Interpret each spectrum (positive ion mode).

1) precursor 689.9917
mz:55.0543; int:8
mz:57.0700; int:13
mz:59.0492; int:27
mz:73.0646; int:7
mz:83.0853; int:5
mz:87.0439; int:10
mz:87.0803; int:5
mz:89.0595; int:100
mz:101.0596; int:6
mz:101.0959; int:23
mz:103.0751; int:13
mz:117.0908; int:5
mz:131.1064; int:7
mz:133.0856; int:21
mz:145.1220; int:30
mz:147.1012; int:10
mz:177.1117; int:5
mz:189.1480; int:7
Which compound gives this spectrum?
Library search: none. No confident formula. Low-mass fragments fit 89.0595 C4H9O2+, 87.0439 C4H7O2+, 83.0853 C6H11+, 59.0492 C3H7O+, 57.0700 C4H9+, 55.0543 C4H7+. Commonly read as 89.0595 (polyethylene glycol unit), though other structures fit. RT 19.6 min.

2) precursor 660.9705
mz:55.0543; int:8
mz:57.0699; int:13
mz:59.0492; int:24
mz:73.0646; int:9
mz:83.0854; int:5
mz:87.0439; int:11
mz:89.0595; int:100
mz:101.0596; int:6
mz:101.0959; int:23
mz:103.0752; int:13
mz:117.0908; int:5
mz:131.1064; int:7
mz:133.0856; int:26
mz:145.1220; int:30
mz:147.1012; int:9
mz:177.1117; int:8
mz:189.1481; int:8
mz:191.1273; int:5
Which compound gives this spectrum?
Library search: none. No confident formula. Low-mass fragments fit 89.0595 C4H9O2+, 87.0439 C4H7O2+, 83.0854 C6H11+, 59.0492 C3H7O+, 57.0699 C4H9+, 55.0543 C4H7+. Commonly read as 89.0595 (polyethylene glycol unit), though other structures fit. RT 19.4 min.

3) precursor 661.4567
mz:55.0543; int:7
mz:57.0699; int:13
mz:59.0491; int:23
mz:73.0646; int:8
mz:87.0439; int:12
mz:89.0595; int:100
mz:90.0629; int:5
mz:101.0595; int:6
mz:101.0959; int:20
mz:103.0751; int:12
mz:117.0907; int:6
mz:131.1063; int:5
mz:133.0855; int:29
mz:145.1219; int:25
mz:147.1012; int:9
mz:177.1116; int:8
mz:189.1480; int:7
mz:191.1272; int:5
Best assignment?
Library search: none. No confident formula. Low-mass fragments fit 89.0595 C4H9O2+, 87.0439 C4H7O2+, 59.0491 C3H7O+, 57.0699 C4H9+, 55.0543 C4H7+. Commonly read as 89.0595 (polyethylene glycol unit), though other structures fit. RT 19.4 min.

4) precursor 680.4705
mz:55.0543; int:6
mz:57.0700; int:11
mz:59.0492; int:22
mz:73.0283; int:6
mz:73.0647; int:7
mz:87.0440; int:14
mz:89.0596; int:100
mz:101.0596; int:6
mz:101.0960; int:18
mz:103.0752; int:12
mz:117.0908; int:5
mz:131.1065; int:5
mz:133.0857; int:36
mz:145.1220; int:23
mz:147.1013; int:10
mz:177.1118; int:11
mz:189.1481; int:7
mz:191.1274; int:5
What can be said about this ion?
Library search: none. Formula candidates: C38H66NO9+ 0.55. Top candidate: [M+H]+ of C38H65NO9. Under C38H66NO9+: main product ions: 191.1274 C9H19O4+, 189.1481 C10H21O3+, 147.1013 C7H15O3+, 145.1220 C8H17O2+, 131.1065 C7H15O2+, 117.0908 C6H13O2+, 103.0752 C5H11O2+, 101.0960 C6H13O+, 101.0596 C5H9O2+, 87.0440 C4H7O2+, 73.0647 C4H9O+, 73.0283 C3H5O2+, 59.0492 C3H7O+, 57.0700 C4H9+, 55.0543 C4H7+. RT 19.5 min.

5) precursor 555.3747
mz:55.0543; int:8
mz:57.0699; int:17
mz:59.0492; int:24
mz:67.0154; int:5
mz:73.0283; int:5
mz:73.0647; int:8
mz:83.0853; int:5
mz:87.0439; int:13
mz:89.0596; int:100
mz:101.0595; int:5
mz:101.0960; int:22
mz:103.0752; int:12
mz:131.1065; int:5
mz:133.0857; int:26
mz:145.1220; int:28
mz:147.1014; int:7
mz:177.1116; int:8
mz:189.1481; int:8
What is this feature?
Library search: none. Formula candidates: C28H51N4O7+ 0.13; C27H55O11+ 0.12. Low-mass fragments fit 89.0596 C4H9O2+, 87.0439 C4H7O2+, 73.0283 C3H5O2+, 59.0492 C3H7O+, 57.0699 C4H9+, 55.0543 C4H7+. Commonly read as 89.0596 (polyethylene glycol unit), though other structures fit. RT 19.5 min.

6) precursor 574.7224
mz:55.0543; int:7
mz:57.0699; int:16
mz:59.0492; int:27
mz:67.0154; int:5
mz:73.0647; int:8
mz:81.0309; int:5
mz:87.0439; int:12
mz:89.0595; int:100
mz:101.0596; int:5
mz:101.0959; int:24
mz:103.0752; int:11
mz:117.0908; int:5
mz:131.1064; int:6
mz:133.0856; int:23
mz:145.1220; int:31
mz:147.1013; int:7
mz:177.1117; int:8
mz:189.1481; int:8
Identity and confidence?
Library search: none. No confident formula. Low-mass fragments fit 101.0596 C5H9O2+, 89.0595 C4H9O2+, 87.0439 C4H7O2+, 59.0492 C3H7O+, 57.0699 C4H9+, 55.0543 C4H7+. Commonly read as 89.0595 (polyethylene glycol unit), though other structures fit. RT 19.6 min.

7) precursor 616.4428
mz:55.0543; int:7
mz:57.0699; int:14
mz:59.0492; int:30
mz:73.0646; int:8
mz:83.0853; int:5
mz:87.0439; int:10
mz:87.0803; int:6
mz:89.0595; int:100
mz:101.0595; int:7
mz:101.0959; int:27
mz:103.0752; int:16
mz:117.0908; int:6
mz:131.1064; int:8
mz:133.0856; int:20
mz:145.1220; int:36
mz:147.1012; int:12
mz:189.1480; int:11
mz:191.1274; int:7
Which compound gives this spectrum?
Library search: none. Formula candidates: C33H62NO9+ 0.27. Low-mass fragments fit 89.0595 C4H9O2+, 87.0439 C4H7O2+, 83.0853 C6H11+, 59.0492 C3H7O+, 57.0699 C4H9+, 55.0543 C4H7+. Commonly read as 89.0595 (polyethylene glycol unit), though other structures fit. RT 19.5 min.

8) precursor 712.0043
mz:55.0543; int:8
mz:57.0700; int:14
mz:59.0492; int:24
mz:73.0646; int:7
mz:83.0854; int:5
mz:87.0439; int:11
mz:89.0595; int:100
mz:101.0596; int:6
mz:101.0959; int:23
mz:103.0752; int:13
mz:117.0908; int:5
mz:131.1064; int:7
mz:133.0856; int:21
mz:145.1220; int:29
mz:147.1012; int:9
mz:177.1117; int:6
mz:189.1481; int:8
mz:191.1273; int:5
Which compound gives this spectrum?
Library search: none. No confident formula. Low-mass fragments fit 89.0595 C4H9O2+, 87.0439 C4H7O2+, 83.0854 C6H11+, 59.0492 C3H7O+, 57.0700 C4H9+, 55.0543 C4H7+. Commonly read as 89.0595 (polyethylene glycol unit), though other structures fit. RT 19.5 min.

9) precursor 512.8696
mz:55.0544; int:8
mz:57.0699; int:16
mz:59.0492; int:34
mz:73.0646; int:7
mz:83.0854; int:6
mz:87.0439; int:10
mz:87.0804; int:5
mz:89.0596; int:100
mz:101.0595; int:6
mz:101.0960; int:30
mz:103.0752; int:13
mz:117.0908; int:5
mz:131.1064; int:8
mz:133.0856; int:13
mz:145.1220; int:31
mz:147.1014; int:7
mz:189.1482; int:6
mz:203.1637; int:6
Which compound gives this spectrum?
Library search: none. No confident formula. Low-mass fragments fit 89.0596 C4H9O2+, 87.0439 C4H7O2+, 83.0854 C6H11+, 59.0492 C3H7O+, 57.0699 C4H9+, 55.0544 C4H7+. Commonly read as 89.0596 (polyethylene glycol unit), though other structures fit. RT 19.5 min.

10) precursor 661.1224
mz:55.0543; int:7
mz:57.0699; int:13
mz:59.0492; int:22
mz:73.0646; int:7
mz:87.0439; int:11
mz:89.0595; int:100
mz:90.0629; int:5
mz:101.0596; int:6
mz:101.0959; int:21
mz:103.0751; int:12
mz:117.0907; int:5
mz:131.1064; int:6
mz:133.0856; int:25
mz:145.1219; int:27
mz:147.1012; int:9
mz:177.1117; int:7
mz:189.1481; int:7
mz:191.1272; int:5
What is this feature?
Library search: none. Formula candidates: C26H29O20+ 0.72. Top candidate: [M+H]+ of C26H28O20. Under C26H29O20+: peaks explained: 191.1272 C9H19O4+, 189.1481 C10H21O3+, 177.1117 C8H17O4+, 147.1012 C7H15O3+, 145.1219 C8H17O2+, 133.0856 C6H13O3+, 131.1064 C7H15O2+, 117.0907 C6H13O2+, 103.0751 C5H11O2+, 101.0959 C6H13O+, 101.0596 C5H9O2+, 89.0595 C4H9O2+, 87.0439 C4H7O2+, 73.0646 C4H9O+, 59.0492 C3H7O+, 57.0699 C4H9+, 55.0543 C4H7+. RT 19.4 min.

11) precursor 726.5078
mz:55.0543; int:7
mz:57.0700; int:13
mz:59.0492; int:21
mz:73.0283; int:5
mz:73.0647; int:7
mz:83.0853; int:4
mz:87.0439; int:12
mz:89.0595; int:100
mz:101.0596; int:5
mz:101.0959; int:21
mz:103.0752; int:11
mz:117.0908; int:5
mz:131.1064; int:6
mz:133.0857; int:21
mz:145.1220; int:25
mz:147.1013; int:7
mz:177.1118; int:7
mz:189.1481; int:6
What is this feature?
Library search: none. Formula candidates: C40H73NO8P+ 0.26. Low-mass fragments fit 89.0595 C4H9O2+, 87.0439 C4H7O2+, 59.0492 C3H7O+, 57.0700 C4H9+, 55.0543 C4H7+. Commonly read as 89.0595 (polyethylene glycol unit), though other structures fit. RT 19.5 min.

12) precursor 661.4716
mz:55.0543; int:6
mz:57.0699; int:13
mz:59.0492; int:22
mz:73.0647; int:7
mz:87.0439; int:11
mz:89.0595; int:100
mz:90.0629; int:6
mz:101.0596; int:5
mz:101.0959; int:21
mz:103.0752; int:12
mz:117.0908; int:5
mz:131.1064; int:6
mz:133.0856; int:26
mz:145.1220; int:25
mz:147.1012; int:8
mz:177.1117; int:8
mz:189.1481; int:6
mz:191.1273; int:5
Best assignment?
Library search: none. No confident formula. Low-mass fragments fit 89.0595 C4H9O2+, 87.0439 C4H7O2+, 59.0492 C3H7O+, 57.0699 C4H9+, 55.0543 C4H7+. Commonly read as 89.0595 (polyethylene glycol unit), though other structures fit. RT 19.5 min.

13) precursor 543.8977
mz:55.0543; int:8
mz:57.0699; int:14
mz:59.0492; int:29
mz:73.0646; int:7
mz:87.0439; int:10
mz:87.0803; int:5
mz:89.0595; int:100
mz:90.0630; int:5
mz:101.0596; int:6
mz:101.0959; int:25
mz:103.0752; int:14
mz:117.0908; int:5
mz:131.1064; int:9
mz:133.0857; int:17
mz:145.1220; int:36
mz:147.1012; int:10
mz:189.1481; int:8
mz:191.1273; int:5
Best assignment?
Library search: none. No confident formula. Low-mass fragments fit 89.0595 C4H9O2+, 87.0439 C4H7O2+, 59.0492 C3H7O+, 57.0699 C4H9+, 55.0543 C4H7+. Commonly read as 89.0595 (polyethylene glycol unit), though other structures fit. RT 19.4 min.

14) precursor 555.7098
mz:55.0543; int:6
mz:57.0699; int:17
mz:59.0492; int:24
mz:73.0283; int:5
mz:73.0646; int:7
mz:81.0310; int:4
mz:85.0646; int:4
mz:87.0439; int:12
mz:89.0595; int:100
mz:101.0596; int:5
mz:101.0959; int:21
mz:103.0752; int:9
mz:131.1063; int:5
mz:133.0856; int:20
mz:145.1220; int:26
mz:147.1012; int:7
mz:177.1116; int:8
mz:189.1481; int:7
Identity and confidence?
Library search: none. No confident formula. Low-mass fragments fit 89.0595 C4H9O2+, 87.0439 C4H7O2+, 59.0492 C3H7O+, 57.0699 C4H9+, 55.0543 C4H7+. Commonly read as 89.0595 (polyethylene glycol unit), though other structures fit. RT 19.5 min.

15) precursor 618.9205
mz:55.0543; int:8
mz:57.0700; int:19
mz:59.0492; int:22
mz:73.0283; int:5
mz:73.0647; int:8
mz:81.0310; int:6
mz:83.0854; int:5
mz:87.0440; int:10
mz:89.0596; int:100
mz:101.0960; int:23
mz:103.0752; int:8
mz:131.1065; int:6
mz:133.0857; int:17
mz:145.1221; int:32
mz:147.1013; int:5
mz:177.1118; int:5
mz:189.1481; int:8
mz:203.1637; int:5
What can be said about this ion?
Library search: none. No confident formula. Low-mass fragments fit 89.0596 C4H9O2+, 87.0440 C4H7O2+, 59.0492 C3H7O+, 57.0700 C4H9+, 55.0543 C4H7+. Commonly read as 89.0596 (polyethylene glycol unit), though other structures fit. RT 19.6 min.

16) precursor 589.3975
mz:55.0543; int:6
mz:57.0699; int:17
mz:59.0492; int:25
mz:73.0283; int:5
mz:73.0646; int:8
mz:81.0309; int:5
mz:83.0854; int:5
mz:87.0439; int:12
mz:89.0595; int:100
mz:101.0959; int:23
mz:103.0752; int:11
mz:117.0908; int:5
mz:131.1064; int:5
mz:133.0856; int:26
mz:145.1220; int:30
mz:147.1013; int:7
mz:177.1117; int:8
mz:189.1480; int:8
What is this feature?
Tentative composition C27H58NO12+. The selected precursor is its M+1 isotope peak. RT 19.5 min.

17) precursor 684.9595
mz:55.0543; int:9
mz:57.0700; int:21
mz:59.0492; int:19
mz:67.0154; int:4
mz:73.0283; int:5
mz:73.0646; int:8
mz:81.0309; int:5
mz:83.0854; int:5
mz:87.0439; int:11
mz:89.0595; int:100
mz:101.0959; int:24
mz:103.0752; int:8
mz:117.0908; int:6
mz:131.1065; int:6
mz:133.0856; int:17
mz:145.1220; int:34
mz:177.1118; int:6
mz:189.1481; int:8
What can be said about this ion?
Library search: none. No confident formula. Low-mass fragments fit 89.0595 C4H9O2+, 87.0439 C4H7O2+, 59.0492 C3H7O+, 57.0700 C4H9+, 55.0543 C4H7+. Commonly read as 89.0595 (polyethylene glycol unit), though other structures fit. RT 19.4 min.

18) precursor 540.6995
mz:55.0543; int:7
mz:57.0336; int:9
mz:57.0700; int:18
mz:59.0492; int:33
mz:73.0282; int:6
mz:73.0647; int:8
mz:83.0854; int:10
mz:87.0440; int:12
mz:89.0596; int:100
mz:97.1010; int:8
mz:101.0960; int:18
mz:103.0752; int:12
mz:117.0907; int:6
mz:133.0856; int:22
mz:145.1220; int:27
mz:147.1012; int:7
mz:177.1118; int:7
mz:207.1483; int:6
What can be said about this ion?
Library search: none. No confident formula. Low-mass fragments fit 97.1010 C7H13+, 89.0596 C4H9O2+, 87.0440 C4H7O2+, 83.0854 C6H11+, 73.0282 C3H5O2+, 59.0492 C3H7O+, 57.0700 C4H9+, 57.0336 C3H5O+, 55.0543 C4H7+. Commonly read as 89.0596 (polyethylene glycol unit), though other structures fit. RT 19.5 min.

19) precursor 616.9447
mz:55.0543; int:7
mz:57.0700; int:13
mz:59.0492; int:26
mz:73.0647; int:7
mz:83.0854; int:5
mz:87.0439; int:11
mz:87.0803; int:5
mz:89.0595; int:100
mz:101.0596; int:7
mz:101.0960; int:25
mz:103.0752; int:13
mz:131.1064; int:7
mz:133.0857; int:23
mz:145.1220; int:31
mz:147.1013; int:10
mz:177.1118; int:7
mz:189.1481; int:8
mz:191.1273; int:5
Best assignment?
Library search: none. No confident formula. Low-mass fragments fit 89.0595 C4H9O2+, 87.0439 C4H7O2+, 59.0492 C3H7O+, 57.0700 C4H9+, 55.0543 C4H7+. Commonly read as 89.0595 (polyethylene glycol unit), though other structures fit. RT 19.5 min.

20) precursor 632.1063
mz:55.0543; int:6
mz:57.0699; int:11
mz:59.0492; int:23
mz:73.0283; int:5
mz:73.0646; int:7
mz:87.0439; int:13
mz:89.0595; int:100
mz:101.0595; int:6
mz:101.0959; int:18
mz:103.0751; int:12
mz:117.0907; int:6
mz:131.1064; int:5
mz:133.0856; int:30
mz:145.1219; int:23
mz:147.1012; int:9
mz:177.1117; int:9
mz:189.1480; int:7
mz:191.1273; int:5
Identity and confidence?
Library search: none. Formula candidates: C24H26NO19+ 0.14. Low-mass fragments fit 89.0595 C4H9O2+, 87.0439 C4H7O2+, 59.0492 C3H7O+, 57.0699 C4H9+, 55.0543 C4H7+. Commonly read as 89.0595 (polyethylene glycol unit), though other structures fit. RT 19.4 min.

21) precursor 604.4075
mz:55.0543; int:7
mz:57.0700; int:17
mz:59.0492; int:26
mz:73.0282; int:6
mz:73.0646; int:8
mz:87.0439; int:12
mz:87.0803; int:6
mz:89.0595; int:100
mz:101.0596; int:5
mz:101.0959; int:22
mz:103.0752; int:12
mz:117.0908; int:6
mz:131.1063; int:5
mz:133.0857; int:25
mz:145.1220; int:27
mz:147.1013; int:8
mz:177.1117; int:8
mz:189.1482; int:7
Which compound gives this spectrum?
Tentative composition C28H62NO10S+. The call may need more than this one scan. RT 19.5 min.
Fragment ions: 55.0543 C4H7+; 57.0700 C4H9+; 59.0492 C3H7O+; 73.0282 C3H5O2+; 73.0646 C4H9O+; 87.0439 C4H7O2+; 87.0803 C5H11O+; 89.0595 C4H9O2+; 101.0596 C5H9O2+; 101.0959 C6H13O+; 103.0752 C5H11O2+; 117.0908 C6H13O2+; 131.1063 C7H15O2+; 133.0857 C6H13O3+; 145.1220 C8H17O2+; 147.1013 C7H15O3+; 177.1117 C8H17O4+; 189.1482 C10H21O3+
Possible structures for C28H58O10S [M+NH4]+ (probability): CCCCCCCCCCCCCCCCOCCOCCOCCOCCOCCOCCOS(=O)(=O)O (30%); not listed (70%)

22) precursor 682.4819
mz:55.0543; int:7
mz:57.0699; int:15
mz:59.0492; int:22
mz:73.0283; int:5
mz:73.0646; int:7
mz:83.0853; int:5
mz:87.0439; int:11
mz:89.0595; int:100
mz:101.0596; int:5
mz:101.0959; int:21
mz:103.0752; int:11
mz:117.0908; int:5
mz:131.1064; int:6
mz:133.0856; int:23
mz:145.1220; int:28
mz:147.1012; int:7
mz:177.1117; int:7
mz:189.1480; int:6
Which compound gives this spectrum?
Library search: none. No confident formula. Low-mass fragments fit 89.0595 C4H9O2+, 87.0439 C4H7O2+, 59.0492 C3H7O+, 57.0699 C4H9+, 55.0543 C4H7+. Commonly read as 89.0595 (polyethylene glycol unit), though other structures fit. RT 19.5 min.

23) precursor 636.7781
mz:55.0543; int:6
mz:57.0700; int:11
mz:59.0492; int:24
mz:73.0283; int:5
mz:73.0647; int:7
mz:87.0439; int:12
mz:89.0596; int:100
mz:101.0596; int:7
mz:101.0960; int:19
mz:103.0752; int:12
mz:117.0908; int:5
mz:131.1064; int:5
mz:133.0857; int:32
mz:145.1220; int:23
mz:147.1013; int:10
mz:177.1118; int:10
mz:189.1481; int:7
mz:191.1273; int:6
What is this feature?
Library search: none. No confident formula. Low-mass fragments fit 89.0596 C4H9O2+, 87.0439 C4H7O2+, 73.0283 C3H5O2+, 59.0492 C3H7O+, 57.0700 C4H9+, 55.0543 C4H7+. Commonly read as 89.0596 (polyethylene glycol unit), though other structures fit. RT 19.6 min.

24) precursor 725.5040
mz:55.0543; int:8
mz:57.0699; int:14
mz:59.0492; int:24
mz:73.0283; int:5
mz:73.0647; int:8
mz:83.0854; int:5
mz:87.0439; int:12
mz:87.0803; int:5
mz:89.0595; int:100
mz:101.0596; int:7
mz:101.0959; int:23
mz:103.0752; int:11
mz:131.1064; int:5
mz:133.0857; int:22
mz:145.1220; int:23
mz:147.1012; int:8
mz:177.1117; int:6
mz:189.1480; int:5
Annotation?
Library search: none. Formula candidates: C37H73O13+ 0.31. Low-mass fragments fit 89.0595 C4H9O2+, 87.0439 C4H7O2+, 83.0854 C6H11+, 73.0283 C3H5O2+, 59.0492 C3H7O+, 57.0699 C4H9+, 55.0543 C4H7+. Commonly read as 89.0595 (polyethylene glycol unit), though other structures fit. RT 19.5 min.

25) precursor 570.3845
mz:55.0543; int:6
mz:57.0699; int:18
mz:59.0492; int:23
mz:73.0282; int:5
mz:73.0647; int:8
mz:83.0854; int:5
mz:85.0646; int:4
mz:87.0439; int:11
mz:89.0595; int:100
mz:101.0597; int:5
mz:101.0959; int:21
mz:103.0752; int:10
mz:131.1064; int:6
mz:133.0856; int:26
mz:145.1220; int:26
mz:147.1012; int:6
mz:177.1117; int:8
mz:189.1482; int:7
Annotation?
Tentative composition C27H56NO11+. Another ion of the same compound would help confirm this. RT 19.4 min.
Fragment ions: 55.0543 C4H7+; 57.0699 C4H9+; 59.0492 C3H7O+; 73.0282 C3H5O2+; 73.0647 C4H9O+; 83.0854 C6H11+; 85.0646 C5H9O+; 87.0439 C4H7O2+; 89.0595 C4H9O2+; 101.0597 C5H9O2+; 101.0959 C6H13O+; 103.0752 C5H11O2+; 131.1064 C7H15O2+; 133.0856 C6H13O3+; 145.1220 C8H17O2+; 147.1012 C7H15O3+; 177.1117 C8H17O4+; 189.1482 C10H21O3+

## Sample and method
Mass spectrometer: Q Exactive HF
This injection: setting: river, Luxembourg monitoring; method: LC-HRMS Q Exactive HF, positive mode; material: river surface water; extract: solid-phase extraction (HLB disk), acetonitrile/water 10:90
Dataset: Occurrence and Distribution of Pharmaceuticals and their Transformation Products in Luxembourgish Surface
